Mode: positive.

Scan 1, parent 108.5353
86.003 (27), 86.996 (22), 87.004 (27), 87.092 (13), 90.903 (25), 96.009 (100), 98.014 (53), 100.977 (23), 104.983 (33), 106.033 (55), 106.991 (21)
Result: Formula: undetermined. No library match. Elutes at 5.0 min.

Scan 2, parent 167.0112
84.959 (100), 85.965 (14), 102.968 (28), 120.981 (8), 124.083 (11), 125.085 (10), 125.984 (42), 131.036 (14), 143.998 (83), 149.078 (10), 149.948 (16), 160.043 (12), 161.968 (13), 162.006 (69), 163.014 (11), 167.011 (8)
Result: Reads as inorganic or metal-containing ion. Elutes at 6.0 min.

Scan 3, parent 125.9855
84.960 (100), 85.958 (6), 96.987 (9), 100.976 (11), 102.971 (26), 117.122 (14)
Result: Probably not a sample metabolite as such: calcium adduct ion, CaC3H4NO2+. Elutes at 0.7 min.

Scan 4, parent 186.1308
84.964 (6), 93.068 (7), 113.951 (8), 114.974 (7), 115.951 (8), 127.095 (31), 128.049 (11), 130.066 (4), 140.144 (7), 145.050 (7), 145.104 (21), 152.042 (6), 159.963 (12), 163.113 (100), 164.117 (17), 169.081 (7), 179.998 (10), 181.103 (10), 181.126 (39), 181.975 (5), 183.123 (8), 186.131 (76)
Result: Formula: undetermined. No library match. Elutes at 4.0 min.

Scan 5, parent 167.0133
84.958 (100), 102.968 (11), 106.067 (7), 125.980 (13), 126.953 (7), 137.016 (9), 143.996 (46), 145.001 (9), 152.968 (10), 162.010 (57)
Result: Reads as inorganic or metal-containing ion. Elutes at 1.1 min.

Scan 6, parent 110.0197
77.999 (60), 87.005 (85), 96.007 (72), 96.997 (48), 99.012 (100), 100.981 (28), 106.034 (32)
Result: Probably not a sample metabolite as such: magnesium adduct ion, MgC2H7O2Na+. This scan alone may not settle the call. Elutes at 2.8 min.

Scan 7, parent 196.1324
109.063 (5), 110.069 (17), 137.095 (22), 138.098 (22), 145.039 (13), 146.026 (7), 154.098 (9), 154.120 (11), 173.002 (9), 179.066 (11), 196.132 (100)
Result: Ion formula probably C11H18NO2+. Elutes at 2.2 min.

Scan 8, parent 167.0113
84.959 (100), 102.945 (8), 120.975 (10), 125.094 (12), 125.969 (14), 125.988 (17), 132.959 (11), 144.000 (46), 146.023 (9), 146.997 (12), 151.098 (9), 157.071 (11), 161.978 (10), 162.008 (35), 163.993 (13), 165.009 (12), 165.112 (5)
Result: Reads as inorganic or metal-containing ion. Elutes at 4.4 min.

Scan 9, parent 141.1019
97.970 (8), 114.092 (100, C6H12NO+), 115.094 (4), 115.979 (7), 116.983 (4), 118.942 (5), 124.022 (4), 126.966 (12), 131.975 (18), 133.975 (6), 141.104 (46)
Result: Likely formula C7H12N2O ([M+H]+, ion C7H13N2O+). Elutes at 1.2 min.
Structure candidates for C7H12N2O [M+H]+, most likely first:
0.13 4-(2-isocyanoethyl)morpholine, [C-]#[N+]CCN1CCOCC1
0.87 not listed

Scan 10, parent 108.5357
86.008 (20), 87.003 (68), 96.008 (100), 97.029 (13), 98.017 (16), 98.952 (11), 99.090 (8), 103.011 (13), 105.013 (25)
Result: Formula: undetermined. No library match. Elutes at 0.5 min.

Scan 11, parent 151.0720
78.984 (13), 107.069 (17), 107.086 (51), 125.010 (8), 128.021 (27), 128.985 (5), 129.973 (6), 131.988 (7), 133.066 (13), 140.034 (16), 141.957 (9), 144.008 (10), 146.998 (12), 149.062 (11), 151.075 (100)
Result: Formula: undetermined. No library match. Elutes at 3.9 min.

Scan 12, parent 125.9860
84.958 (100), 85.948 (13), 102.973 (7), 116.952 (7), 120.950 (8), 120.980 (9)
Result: Probably not a sample metabolite as such: calcium adduct ion, CaC3H4NO2+. Elutes at 3.0 min.

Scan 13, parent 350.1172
113.056 (7), 131.002 (5), 160.041 (100, C6H10NO2S+), 161.042 (10), 161.843 (5), 162.047 (6), 162.982 (7), 184.828 (5), 191.072 (5, C8H15O3S+), 248.046 (4), 260.976 (5), 261.033 (5, C12H9N2O3S+), 266.009 (6), 280.992 (4), 283.828 (4), 289.954 (3), 290.957 (7), 302.011 (5), 306.963 (5), 307.120 (5), 309.939 (4), 328.881 (5), 333.300 (4), 338.998 (5), 340.991 (5), 347.884 (3), 350.117 (24, precursor)
Result: Likely formula C16H19N3O4S ([M+H]+, ion C16H20N3O4S+). This scan alone may not settle the call. Elutes at 2.4 min.
Structure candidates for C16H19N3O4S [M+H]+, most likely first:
0.30 Ampicillin, CC1(C)SC2C(NC(=O)C(N)c3ccccc3)C(=O)N2C1C(=O)O
0.11 CC1(C)SC(C2NC(=O)C(c3ccccc3)NC2=O)NC1C(=O)O
0.59 not listed

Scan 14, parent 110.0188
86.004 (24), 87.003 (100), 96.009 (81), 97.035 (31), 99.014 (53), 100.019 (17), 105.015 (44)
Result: Probably not a sample metabolite as such: magnesium adduct ion, MgC2H7O2Na+. Elutes at 3.2 min.

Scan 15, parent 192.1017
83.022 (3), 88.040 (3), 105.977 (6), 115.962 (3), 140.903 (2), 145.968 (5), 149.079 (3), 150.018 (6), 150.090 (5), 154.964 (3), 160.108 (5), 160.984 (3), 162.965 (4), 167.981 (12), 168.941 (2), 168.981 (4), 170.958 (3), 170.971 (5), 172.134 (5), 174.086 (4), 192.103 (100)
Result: Ion formula probably C11H14NO2+. Elutes at 1.8 min.

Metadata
Organism: Homo sapiens
Mass spectrometer: maXis
This injection: a blank or control run
Study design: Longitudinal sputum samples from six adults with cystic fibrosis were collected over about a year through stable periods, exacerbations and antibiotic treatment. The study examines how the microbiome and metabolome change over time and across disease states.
Clinical group: cystic fibrosis
Extract: ethyl acetate and methanol
Method: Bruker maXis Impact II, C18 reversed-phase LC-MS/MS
Material: sputum
Data set: Longitudinal CF Sputum Samples
Keywords: Cystic Fibrosis
